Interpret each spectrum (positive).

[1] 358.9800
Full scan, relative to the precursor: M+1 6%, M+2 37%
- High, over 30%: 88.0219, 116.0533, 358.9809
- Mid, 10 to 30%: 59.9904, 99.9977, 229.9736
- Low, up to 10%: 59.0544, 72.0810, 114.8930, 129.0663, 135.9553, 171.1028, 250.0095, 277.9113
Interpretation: Not annotated. RT 4.2 min. CE 35.

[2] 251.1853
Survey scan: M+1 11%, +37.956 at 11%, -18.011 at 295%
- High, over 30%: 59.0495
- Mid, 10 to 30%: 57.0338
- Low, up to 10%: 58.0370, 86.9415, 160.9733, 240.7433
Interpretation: [M+H]+ of C12H26O5; best candidate, uncertain: Tetrapropylene glycol, CC(O)COC(C)COC(C)COC(C)CO. Likely class: Organooxygen compounds. RT 4.2 min. CE 35.
Structure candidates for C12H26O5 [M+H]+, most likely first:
  0.65 Tetrapropylene glycol, CC(O)COC(C)COC(C)COC(C)CO
  0.08 CC(O)COC(C)COCC(C)OCC(C)O
  0.27 other
Assigned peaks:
  57.0338 C3H5O+
  59.0495 C3H7O+

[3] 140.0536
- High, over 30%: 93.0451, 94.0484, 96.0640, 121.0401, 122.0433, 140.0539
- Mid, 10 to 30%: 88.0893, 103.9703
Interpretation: Ion formula C6H7N2O2+; adduct and structure open. What was isolated is the M+1 isotope of that ion. The spectrum may be mixed. RT 4.2 min. CE 35.

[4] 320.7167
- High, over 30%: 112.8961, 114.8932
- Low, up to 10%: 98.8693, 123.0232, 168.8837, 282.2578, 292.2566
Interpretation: Reads as inorganic or metal-containing ion. RT 4.2 min. CE 35.

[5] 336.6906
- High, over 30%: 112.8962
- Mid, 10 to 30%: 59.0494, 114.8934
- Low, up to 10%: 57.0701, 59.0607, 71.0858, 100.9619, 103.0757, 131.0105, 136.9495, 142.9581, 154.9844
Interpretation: Reads as inorganic or metal-containing ion. RT 4.2 min. CE 35.

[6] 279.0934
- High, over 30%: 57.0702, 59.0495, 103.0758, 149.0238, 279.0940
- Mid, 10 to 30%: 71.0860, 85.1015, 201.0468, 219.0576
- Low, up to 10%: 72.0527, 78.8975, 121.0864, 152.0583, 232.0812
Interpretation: Best ion formula, uncertain: C18H16OP+. The spectrum may be mixed. RT 4.2 min. CE 35.

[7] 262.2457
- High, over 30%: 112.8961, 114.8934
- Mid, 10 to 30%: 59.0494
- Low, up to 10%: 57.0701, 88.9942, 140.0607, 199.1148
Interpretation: Ion formula C15H33O3+; adduct and structure open. What was isolated is the M+1 isotope of that ion. The spectrum may be mixed. RT 4.2 min. CE 35.

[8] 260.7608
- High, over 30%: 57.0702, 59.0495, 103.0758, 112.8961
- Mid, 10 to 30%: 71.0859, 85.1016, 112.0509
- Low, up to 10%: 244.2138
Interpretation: Unknown. The spectrum may be mixed. RT 4.2 min. CE 35.

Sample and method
Species: Vibrio cholerae
Acquired on: Thermo Fusion Orbitrap
Study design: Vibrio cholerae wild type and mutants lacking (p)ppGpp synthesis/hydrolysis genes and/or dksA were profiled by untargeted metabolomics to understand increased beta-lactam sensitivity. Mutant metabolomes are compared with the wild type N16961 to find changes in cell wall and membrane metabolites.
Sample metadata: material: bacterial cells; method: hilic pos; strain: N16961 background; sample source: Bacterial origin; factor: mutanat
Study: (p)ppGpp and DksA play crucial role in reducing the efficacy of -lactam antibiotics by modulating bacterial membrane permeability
